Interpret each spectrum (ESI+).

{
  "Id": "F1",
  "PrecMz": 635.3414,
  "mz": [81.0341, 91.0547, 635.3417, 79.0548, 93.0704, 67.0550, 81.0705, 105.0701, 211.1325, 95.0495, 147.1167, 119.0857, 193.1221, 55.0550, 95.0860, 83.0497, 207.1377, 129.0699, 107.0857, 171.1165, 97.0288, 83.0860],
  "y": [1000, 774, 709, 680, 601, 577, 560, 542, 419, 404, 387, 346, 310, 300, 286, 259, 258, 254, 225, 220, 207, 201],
  "ion": ["C5H5O+", "C7H7+", "precursor", "C6H7+", "C7H9+", "C5H7+", "C6H9+", "C8H9+", "C12H19O3+", "C6H7O+", "C11H15+", "C9H11+", "C12H17O2+", "C4H7+", "C7H11+", "C5H7O+", "C13H19O2+", "C10H9+", "C8H11+", "C13H15+", "C5H5O2+", "C6H11+"]
}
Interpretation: Ion formula probably C34H51O11+. (p = 0.81). Collision energy 27.5.

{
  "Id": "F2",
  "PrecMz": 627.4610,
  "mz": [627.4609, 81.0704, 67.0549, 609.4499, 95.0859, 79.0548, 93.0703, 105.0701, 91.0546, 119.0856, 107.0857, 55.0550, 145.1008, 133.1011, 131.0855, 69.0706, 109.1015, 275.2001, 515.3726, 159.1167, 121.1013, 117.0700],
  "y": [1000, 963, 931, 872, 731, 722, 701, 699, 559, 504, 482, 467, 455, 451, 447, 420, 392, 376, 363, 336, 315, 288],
  "ion": ["precursor", "C6H9+", "C5H7+", "C39H61O5+", "C7H11+", "C6H7+", "C7H9+", "C8H9+", "C7H7+", "C9H11+", "C8H11+", "C4H7+", "C11H13+", "C10H13+", "C10H11+", "C5H9+", "C8H13+", "C18H27O2+", "C32H51O5+", "C12H15+", "C9H13+", "C9H9+"]
}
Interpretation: Ion formula probably C39H63O6+. Collision energy 27.5.

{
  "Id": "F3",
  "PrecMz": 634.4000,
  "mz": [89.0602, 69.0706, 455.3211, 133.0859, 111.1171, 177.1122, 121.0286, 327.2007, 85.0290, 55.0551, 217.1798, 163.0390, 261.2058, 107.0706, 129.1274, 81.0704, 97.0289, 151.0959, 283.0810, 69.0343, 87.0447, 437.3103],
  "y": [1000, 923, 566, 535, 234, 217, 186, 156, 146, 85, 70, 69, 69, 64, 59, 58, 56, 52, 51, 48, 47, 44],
  "ion": ["C4H9O2+", "C5H9+", "C22H47O9+", "C6H13O3+", "C8H15+", "C8H17O4+", "C7H5O2+", "C14H31O8+", "C4H5O2+", "C4H7+", "C12H25O3+", "C9H7O3+", "C14H29O4+", "C4H11O3+", "C8H17O+", "C6H9+", "C5H5O2+", "C6H15O4+", "C13H15O7+", "C4H5O+", "C4H7O2+", "C22H45O8+"]
}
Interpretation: Ion formula probably C28H60NO14+. (p = 0.79). Collision energy 27.5.

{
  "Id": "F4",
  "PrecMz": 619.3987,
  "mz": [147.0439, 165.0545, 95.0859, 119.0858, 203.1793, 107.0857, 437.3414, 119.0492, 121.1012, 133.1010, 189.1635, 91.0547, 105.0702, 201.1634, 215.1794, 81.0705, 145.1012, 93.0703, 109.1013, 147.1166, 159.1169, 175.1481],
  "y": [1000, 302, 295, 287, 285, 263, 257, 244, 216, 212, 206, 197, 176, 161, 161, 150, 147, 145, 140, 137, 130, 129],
  "ion": ["C9H7O2+", "C9H9O3+", "C7H11+", "C9H11+", "C15H23+", "C8H11+", "C30H45O2+", "C8H7O+", "C9H13+", "C10H13+", "C14H21+", "C7H7+", "C8H9+", "C15H21+", "C16H23+", "C6H9+", "C11H13+", "C7H9+", "C8H13+", "C11H15+", "C12H15+", "C13H19+"]
}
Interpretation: [M+H]+ of C39H54O6; a weak lead is 3-O-cis-Coumaroylmaslinic acid, CC1(C)CCC2(C(=O)O)CCC3(C)C(=CCC4C5(C)CC(O)C(OC(=O)C=Cc6ccc(O)cc6)C(C)(C)C5CCC43C)C2C1 or something close to it. Class: Prenol lipids. (p = 0.51). Collision energy 27.5.
Structure candidates for C39H54O6 [M+H]+, most likely first: 3-O-cis-Coumaroylmaslinic acid, CC1(C)CCC2(C(=O)O)CCC3(C)C(=CCC4C5(C)CC(O)C(OC(=O)C=Cc6ccc(O)cc6)C(C)(C)C5CCC43C)C2C1 (0.12) | CC1CCC2(C(=O)O)CCC3(C)C(=CCC4C5(C)CC(O)C(OC(=O)C=Cc6ccc(O)cc6)C(C)(C)C5CCC43C)C2C1C (0.07) | coumaroylhederagenin, CC1(C)CCC2(C(=O)O)CCC3(C)C(=CCC4C5(C)CCC(O)C(C)(COC(=O)C=Cc6ccc(O)cc6)C5CCC43C)C2C1 (0.03) | not listed (0.78)

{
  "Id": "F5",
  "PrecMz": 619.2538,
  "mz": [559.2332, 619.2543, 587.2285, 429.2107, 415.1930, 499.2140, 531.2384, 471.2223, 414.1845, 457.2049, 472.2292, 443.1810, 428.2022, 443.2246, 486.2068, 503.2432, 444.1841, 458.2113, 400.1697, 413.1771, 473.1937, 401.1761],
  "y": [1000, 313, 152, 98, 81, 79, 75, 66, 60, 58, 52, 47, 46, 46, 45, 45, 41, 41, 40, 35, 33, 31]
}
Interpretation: Neutral losses: CH4O to 587.2285, C2H4O2 to 559.2332. Collision energy 27.5.

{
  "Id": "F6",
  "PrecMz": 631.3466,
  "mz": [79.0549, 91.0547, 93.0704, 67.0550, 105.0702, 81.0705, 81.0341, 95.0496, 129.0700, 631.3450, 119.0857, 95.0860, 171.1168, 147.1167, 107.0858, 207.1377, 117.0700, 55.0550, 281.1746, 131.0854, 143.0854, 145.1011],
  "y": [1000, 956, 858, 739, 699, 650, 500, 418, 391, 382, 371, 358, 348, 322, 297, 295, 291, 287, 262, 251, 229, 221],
  "ion": ["C6H7+", "C7H7+", "C7H9+", "C5H7+", "C8H9+", "C6H9+", "C5H5O+", "C6H7O+", "C10H9+", "precursor", "C9H11+", "C7H11+", "C13H15+", "C11H15+", "C8H11+", "C13H19O2+", "C9H9+", "C4H7+", "C16H25O4+", "C10H11+", "C11H11+", "C11H13+"]
}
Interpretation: Ion formula probably C35H51O10+. (p = 0.63). Collision energy 27.5.

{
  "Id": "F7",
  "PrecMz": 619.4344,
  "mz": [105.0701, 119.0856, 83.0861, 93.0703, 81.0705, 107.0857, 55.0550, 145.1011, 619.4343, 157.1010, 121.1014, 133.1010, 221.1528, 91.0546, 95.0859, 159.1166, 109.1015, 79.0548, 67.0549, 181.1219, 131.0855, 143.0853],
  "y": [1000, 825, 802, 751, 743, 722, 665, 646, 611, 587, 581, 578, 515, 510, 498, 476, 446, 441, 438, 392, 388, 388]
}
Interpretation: Ranked ion formulas (unconfirmed): C40H59O5+ 0.84. The first would be C40H58O5 as [M+H]+. Assuming C40H59O5+: fragments: 221.1528 C14H21O2+, 181.1219 C11H17O2+, 159.1166 C12H15+, 157.1010 C12H13+, 145.1011 C11H13+, 143.0853 C11H11+, 133.1010 C10H13+, 131.0855 C10H11+, 121.1014 C9H13+, 119.0856 C9H11+, 109.1015 C8H13+, 107.0857 C8H11+, 105.0701 C8H9+, 95.0859 C7H11+, 93.0703 C7H9+, 91.0546 C7H7+, 83.0861 C6H11+, 81.0705 C6H9+, 79.0548 C6H7+, 67.0549 C5H7+, 55.0550 C4H7+. Collision energy 27.5.

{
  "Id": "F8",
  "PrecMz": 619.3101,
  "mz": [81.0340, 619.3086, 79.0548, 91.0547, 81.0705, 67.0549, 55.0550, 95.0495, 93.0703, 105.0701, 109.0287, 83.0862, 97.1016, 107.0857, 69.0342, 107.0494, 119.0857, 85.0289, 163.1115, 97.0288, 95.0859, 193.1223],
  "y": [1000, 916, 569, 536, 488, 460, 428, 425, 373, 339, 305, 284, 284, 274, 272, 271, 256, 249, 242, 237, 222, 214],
  "ion": ["C5H5O+", "precursor", "C6H7+", "C7H7+", "C6H9+", "C5H7+", "C4H7+", "C6H7O+", "C7H9+", "C8H9+", "C6H5O2+", "C6H11+", "C7H13+", "C8H11+", "C4H5O+", "C7H7O+", "C9H11+", "C4H5O2+", "C11H15O+", "C5H5O2+", "C7H11+", "C12H17O2+"]
}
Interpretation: Ion formula probably C33H47O11+. (p = 0.81). Collision energy 27.5.

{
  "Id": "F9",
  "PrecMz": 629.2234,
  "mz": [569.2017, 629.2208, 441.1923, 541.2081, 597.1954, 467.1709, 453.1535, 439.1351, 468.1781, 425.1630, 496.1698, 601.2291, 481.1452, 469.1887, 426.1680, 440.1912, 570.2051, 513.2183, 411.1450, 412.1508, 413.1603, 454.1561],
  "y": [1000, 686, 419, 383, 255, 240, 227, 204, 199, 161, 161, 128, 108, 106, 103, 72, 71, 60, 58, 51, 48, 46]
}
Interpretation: Neutral losses: CO to 601.2291, C6H10O5 to 467.1709. Collision energy 27.5.

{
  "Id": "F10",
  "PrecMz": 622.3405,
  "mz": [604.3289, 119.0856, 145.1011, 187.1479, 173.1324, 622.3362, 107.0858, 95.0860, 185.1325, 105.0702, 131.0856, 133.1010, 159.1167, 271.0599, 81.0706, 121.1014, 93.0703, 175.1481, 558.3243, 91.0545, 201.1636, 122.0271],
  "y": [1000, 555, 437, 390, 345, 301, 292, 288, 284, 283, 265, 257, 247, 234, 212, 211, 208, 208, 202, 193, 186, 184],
  "ion": ["C33H50NO7S+", "C9H11+", "C11H13+", "C14H19+", "C13H17+", "precursor", "C8H11+", "C7H11+", "C14H17+", "C8H9+", "C10H11+", "C10H13+", "C12H15+", "C15H11O5+", "C6H9+", "C9H13+", "C7H9+", "C13H19+", "C32H48NO5S+", "C7H7+", "C15H21+", "C3H8NO2S+"]
}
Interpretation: Ion formula probably C33H52NO8S+. (p = 0.62). Collision energy 27.5.

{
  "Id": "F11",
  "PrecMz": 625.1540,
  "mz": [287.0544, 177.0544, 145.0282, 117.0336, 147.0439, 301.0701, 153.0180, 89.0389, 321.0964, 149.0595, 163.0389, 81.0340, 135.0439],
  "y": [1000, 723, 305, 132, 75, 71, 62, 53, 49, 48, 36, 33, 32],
  "ion": ["C15H11O6+", "C10H9O3+", "C9H5O2+", "C8H5O+", "C9H7O2+", "C16H13O6+", "C7H5O4+", "C7H5+", "C16H17O7+", "C9H9O2+", "", "", ""]
}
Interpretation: [M+H]+ of C31H28O14; a weak lead is COc1cc(C=CC(=O)OCC2OC(Oc3cc(O)c4c(=O)cc(-c5ccc(O)c(O)c5)oc4c3)C(O)C(O)C2O)ccc1O or something close to it. Class: Flavonoids. (p = 0.52). Collision energy 27.5.
Structure candidates for C31H28O14 [M+H]+, most likely first: COc1cc(C=CC(=O)OCC2OC(Oc3cc(O)c4c(=O)cc(-c5ccc(O)c(O)c5)oc4c3)C(O)C(O)C2O)ccc1O (0.11) | not listed (0.89)

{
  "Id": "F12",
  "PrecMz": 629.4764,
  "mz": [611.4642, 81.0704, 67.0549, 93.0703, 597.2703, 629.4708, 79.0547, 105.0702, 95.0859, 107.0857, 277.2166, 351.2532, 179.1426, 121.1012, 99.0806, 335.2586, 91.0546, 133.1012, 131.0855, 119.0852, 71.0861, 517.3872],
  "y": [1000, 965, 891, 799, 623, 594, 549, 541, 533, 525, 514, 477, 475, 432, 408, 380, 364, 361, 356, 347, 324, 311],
  "ion": ["", "C6H9+", "C5H7+", "C7H9+", "", "precursor", "C6H7+", "C8H9+", "C7H11+", "C8H11+", "C18H29O2+", "C21H35O4+", "C12H19O+", "C9H13+", "C6H11O+", "C21H35O3+", "C7H7+", "C10H13+", "C10H11+", "C9H11+", "C5H11+", ""]
}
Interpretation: Composition C39H65O6+; not identified further. Class: Glycerolipids. (p = 0.99). Collision energy 27.5.

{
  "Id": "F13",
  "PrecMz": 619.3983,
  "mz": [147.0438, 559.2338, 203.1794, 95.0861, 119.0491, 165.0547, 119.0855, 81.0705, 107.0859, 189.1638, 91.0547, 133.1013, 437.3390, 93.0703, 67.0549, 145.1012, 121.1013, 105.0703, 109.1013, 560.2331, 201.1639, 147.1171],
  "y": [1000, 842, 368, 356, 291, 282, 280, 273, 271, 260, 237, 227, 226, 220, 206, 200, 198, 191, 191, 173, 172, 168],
  "ion": ["C9H7O2+", "", "C15H23+", "C7H11+", "C8H7O+", "C9H9O3+", "C9H11+", "C6H9+", "C8H11+", "C14H21+", "C7H7+", "C10H13+", "", "C7H9+", "C5H7+", "C11H13+", "C9H13+", "C8H9+", "C8H13+", "", "C15H21+", "C11H15+"]
}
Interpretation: [M+H]+ of C39H54O6; a weak lead is 3-O-cis-Coumaroylmaslinic acid, CC1(C)CCC2(C(=O)O)CCC3(C)C(=CCC4C5(C)CC(O)C(OC(=O)C=Cc6ccc(O)cc6)C(C)(C)C5CCC43C)C2C1 or something close to it. Class: Prenol lipids. (p = 0.51). Collision energy 27.5.
Structure candidates for C39H54O6 [M+H]+, most likely first: 3-O-cis-Coumaroylmaslinic acid, CC1(C)CCC2(C(=O)O)CCC3(C)C(=CCC4C5(C)CC(O)C(OC(=O)C=Cc6ccc(O)cc6)C(C)(C)C5CCC43C)C2C1 (0.12) | CC1CCC2(C(=O)O)CCC3(C)C(=CCC4C5(C)CC(O)C(OC(=O)C=Cc6ccc(O)cc6)C(C)(C)C5CCC43C)C2C1C (0.07) | coumaroylhederagenin, CC1(C)CCC2(C(=O)O)CCC3(C)C(=CCC4C5(C)CCC(O)C(C)(COC(=O)C=Cc6ccc(O)cc6)C5CCC43C)C2C1 (0.03) | not listed (0.78)

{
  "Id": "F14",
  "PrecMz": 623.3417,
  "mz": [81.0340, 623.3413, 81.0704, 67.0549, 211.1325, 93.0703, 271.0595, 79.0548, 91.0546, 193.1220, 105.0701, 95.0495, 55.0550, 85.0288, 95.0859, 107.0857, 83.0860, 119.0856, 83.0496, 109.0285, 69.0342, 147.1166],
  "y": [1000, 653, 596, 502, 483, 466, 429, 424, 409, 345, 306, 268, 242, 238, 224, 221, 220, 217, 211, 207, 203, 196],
  "ion": ["C5H5O+", "precursor", "C6H9+", "C5H7+", "C12H19O3+", "C7H9+", "C15H11O5+", "C6H7+", "C7H7+", "C12H17O2+", "C8H9+", "C6H7O+", "C4H7+", "C4H5O2+", "C7H11+", "C8H11+", "C6H11+", "C9H11+", "C5H7O+", "C6H5O2+", "C4H5O+", "C11H15+"]
}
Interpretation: Ion formula probably C33H51O11+. (p = 0.56). Collision energy 27.5.

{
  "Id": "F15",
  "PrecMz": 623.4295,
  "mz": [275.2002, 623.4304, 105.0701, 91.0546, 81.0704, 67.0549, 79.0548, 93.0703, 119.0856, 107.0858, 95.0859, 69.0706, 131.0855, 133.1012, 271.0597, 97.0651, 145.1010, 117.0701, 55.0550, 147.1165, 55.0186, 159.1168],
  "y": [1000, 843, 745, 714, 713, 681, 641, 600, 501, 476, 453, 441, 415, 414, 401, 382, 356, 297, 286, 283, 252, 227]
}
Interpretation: Ranked ion formulas (unconfirmed): C39H59O6+ 0.84. The first would be C39H58O6 as [M+H]+. Assuming C39H59O6+: fragment formulas: 275.2002 C18H27O2+, 271.0597 C15H11O5+, 159.1168 C12H15+, 147.1165 C11H15+, 145.1010 C11H13+, 133.1012 C10H13+, 131.0855 C10H11+, 119.0856 C9H11+, 117.0701 C9H9+, 107.0858 C8H11+, 105.0701 C8H9+, 97.0651 C6H9O+, 95.0859 C7H11+, 93.0703 C7H9+, 91.0546 C7H7+, 81.0704 C6H9+, 79.0548 C6H7+, 69.0706 C5H9+, 67.0549 C5H7+, 55.0550 C4H7+, 55.0186 C3H3O+. Collision energy 27.5.

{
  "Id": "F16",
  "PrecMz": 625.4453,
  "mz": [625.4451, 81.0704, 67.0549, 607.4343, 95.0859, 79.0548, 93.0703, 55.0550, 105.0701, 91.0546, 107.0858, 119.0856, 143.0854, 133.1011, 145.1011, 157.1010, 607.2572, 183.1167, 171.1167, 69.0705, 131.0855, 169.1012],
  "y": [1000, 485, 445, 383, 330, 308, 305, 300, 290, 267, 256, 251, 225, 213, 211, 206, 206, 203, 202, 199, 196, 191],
  "ion": ["precursor", "C6H9+", "C5H7+", "C39H59O5+", "C7H11+", "C6H7+", "C7H9+", "C4H7+", "C8H9+", "C7H7+", "C8H11+", "C9H11+", "C11H11+", "C10H13+", "C11H13+", "C12H13+", "", "C14H15+", "C13H15+", "C5H9+", "C10H11+", "C13H13+"]
}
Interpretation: Ion formula probably C39H61O6+. (p = 0.81). Collision energy 27.5.

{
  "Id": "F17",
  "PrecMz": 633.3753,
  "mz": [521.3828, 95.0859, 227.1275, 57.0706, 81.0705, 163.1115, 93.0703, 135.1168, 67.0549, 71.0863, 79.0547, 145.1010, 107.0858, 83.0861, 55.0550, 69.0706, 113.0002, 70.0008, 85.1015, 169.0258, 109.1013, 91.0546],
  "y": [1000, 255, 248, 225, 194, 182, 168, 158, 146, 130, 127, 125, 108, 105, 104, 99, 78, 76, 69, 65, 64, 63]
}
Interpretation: Low-mass fragments fit 163.1115 C11H15O+, 145.1010 C11H13+, 135.1168 C10H15+, 109.1013 C8H13+, 107.0858 C8H11+, 95.0859 C7H11+, 93.0703 C7H9+, 91.0546 C7H7+, 85.1015 C6H13+, 79.0547 C6H7+. Ranked ion formulas (unconfirmed): C32H58O10P+ 0.33. Collision energy 27.5.

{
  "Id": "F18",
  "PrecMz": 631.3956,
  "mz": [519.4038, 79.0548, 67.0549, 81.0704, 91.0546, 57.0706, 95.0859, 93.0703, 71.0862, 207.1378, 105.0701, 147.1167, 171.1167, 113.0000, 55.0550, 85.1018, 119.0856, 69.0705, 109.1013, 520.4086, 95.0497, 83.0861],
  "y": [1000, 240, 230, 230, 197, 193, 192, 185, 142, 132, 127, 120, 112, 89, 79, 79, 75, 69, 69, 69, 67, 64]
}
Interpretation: Low-mass fragments fit 171.1167 C13H15+, 147.1167 C11H15+, 119.0856 C9H11+, 109.1013 C8H13+, 105.0701 C8H9+, 95.0859 C7H11+, 95.0497 C6H7O+, 93.0703 C7H9+, 91.0546 C7H7+, 85.1018 C6H13+, 83.0861 C6H11+, 81.0704 C6H9+. Collision energy 27.5.

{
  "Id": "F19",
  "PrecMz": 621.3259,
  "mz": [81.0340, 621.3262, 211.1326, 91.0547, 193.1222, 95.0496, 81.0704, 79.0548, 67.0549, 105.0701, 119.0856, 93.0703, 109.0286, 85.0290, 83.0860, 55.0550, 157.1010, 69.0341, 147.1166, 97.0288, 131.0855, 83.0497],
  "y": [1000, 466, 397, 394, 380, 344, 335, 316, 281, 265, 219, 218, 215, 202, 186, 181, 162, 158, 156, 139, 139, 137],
  "ion": ["C5H5O+", "precursor", "C12H19O3+", "C7H7+", "C12H17O2+", "C6H7O+", "C6H9+", "C6H7+", "C5H7+", "C8H9+", "C9H11+", "C7H9+", "C6H5O2+", "C4H5O2+", "C6H11+", "C4H7+", "C12H13+", "C4H5O+", "C11H15+", "C5H5O2+", "C10H11+", "C5H7O+"]
}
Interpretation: Ion formula probably C33H49O11+. (p = 0.77). Collision energy 27.5.

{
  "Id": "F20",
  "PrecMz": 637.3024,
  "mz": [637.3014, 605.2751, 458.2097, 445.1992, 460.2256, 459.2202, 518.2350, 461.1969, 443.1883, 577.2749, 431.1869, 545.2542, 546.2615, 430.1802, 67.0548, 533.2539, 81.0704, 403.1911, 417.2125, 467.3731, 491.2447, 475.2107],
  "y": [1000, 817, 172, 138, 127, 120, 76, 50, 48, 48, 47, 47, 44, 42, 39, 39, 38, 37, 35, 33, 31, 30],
  "ion": ["precursor", "C36H37N4O5+", "", "C26H27N3O4+•", "", "C32H29NO2+•", "", "", "", "", "", "C34H33N4O3+", "C31H36N3O6+", "C30H24NO2+", "C5H7+", "C33H33N4O3+", "C6H9+", "", "C21H29N4O5+", "", "", ""]
}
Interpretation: Ion C37H41N4O6+, likely [M+H]+ of C37H40N4O6; structure open. (p = 0.88). Collision energy 27.5.
Structure candidates for C37H40N4O6 [M+H]+, most likely first: C=CC1=C(C)C2=CC3=NC(=C(CC(=O)OC)C4=NC(=CC5=NC(=CC1=N2)C(C)=C5CC)C(C)=C4C(=O)OC)C(CCC(=O)OC)C3C (0.17) | C=Cc1c2[nH]c(c1C)C=C1NC(=C3c4[nH]c(c(C)c4C(=O)C3C(=O)OC)C=c3[nH]c(c(C=O)c3CC)=C2)C(CCC(=O)OCC)C1C (0.09) | not listed (0.74)

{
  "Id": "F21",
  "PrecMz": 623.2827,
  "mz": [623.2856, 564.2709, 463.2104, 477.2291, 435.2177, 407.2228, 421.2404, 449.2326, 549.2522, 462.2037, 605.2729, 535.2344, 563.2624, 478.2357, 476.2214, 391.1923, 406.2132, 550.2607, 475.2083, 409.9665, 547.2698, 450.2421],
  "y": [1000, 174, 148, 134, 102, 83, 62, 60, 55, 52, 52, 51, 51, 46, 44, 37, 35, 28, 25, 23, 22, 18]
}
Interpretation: Neutral losses: H2O to 605.2729, C2H4O2 to 563.2624. Collision energy 27.5.

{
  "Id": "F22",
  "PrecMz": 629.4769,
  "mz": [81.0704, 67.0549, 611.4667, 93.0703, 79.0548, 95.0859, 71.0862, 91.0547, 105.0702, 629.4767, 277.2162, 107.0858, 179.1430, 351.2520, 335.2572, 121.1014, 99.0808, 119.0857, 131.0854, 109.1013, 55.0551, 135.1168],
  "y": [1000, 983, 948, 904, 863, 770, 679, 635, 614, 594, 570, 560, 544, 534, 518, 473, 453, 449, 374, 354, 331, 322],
  "ion": ["C6H9+", "C5H7+", "C39H63O5+", "C7H9+", "C6H7+", "C7H11+", "C5H11+", "C7H7+", "C8H9+", "precursor", "C18H29O2+", "C8H11+", "C12H19O+", "", "C21H35O3+", "C9H13+", "C6H11O+", "C9H11+", "C10H11+", "C8H13+", "C4H7+", "C10H15+"]
}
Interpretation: Ion formula probably C39H65O6+. Collision energy 27.5.

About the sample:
Species named by the depositors: Catalpa ovata
Instrument: Q Exactive
Dataset: Reference metabolome of Catalpa ovata, several tissues, redundant spectra removed
